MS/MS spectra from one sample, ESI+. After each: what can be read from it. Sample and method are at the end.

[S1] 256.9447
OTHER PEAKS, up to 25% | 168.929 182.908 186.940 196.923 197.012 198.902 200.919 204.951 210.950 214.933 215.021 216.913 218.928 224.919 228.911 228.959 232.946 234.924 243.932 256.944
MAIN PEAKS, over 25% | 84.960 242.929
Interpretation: Reads as inorganic or metal-containing ion. Retention time: 492 s.

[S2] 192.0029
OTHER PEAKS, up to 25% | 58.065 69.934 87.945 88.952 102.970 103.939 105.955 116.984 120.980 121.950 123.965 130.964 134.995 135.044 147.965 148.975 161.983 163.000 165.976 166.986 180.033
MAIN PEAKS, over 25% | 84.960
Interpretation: Reads as inorganic or metal-containing ion. Retention time: 492 s.

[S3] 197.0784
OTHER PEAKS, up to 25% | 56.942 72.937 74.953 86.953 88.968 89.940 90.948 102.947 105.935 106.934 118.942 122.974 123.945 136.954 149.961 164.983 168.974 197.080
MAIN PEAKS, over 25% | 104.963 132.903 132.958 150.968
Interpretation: Reads as inorganic or metal-containing ion. Retention time: 492 s.

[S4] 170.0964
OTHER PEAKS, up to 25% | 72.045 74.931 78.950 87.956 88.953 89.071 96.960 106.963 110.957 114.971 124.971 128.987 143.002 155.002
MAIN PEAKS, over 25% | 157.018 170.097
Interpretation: Best ion formula, uncertain: C12H12N+. Some main peaks are unassigned, so the spectrum may be mixed. Retention time: 493 s.

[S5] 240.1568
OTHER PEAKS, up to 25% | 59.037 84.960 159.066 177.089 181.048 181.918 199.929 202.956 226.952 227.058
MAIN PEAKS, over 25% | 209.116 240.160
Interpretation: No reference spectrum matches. No confident formula. Precursor loses CH5N to 209.116. Retention time: 493 s.

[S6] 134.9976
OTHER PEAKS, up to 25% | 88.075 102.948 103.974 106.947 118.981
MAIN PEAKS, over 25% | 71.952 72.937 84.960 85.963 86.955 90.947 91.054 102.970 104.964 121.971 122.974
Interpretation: Reads as inorganic or metal-containing ion. Retention time: 493 s.

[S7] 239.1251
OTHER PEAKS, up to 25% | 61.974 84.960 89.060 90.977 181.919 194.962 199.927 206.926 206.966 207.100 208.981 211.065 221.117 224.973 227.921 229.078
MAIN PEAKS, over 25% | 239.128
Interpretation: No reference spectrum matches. No confident formula. Precursor loses CH4O to 207.100. Retention time: 493 s.

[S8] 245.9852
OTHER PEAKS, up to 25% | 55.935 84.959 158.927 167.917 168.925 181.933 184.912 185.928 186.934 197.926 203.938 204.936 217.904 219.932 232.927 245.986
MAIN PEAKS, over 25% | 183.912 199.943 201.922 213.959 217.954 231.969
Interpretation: Reads as inorganic or metal-containing ion. Retention time: 494 s.

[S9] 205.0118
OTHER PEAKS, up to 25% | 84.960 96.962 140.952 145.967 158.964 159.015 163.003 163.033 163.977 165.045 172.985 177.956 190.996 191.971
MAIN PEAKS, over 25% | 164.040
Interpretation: Reads as inorganic or metal-containing ion. A better scan would help confirm this. Retention time: 494 s.

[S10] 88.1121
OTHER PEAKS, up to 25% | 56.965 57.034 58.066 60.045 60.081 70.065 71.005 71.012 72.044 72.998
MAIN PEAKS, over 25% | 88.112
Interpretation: Likely formula C5H13N ([M+H]+, ion C5H14N+). Retention time: 494 s.

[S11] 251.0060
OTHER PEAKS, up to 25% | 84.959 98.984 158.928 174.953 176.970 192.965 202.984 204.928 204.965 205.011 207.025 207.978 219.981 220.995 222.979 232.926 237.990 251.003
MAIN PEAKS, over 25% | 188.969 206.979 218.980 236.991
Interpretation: Reads as inorganic or metal-containing ion. Retention time: 494 s.

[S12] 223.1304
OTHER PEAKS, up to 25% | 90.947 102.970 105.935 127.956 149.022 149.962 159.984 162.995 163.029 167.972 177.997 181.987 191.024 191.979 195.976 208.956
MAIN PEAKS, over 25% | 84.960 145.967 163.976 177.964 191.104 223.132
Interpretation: Best ion formula, uncertain: C11H20NaO3+. A better scan would help confirm this. Some main peaks are unassigned, so the spectrum may be mixed. Retention time: 494 s.

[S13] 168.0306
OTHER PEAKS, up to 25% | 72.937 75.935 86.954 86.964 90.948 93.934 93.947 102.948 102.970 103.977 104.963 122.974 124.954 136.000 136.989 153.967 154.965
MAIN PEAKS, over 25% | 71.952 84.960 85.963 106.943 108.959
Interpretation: Reads as inorganic or metal-containing ion. Retention time: 494 s.

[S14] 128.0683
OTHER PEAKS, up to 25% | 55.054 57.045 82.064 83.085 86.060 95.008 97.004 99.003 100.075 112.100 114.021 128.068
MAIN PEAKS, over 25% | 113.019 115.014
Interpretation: Ion formula C4H11NNaO2+; adduct and structure open. Another ion of the same compound would help confirm this. Some main peaks are unassigned, so the spectrum may be mixed. Retention time: 495 s.

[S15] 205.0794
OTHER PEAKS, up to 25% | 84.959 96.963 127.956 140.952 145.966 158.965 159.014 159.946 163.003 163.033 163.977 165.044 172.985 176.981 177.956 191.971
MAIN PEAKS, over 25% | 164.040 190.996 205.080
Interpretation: Best ion formula, uncertain: C11H13N2S+. This spectrum alone may not be enough to confirm it. Retention time: 495 s.
Candidates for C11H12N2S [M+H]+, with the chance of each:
1-methyl-2-prop-2-enylsulfanylbenzimidazole, C=CCSc1nc2ccccc2n1C, p=0.15
other, p=0.85
Annotated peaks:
163.033 = C8H7N2S+ (C3H6 lost)
164.040 = C8H8N2S+•
205.080 = C11H13N2S+ precursor

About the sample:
Source: Mus musculus
Instrument: Q Exactive HF
Study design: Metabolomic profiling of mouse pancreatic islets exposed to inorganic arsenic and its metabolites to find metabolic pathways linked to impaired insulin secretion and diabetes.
Sample: material: pancreatic islets
Study: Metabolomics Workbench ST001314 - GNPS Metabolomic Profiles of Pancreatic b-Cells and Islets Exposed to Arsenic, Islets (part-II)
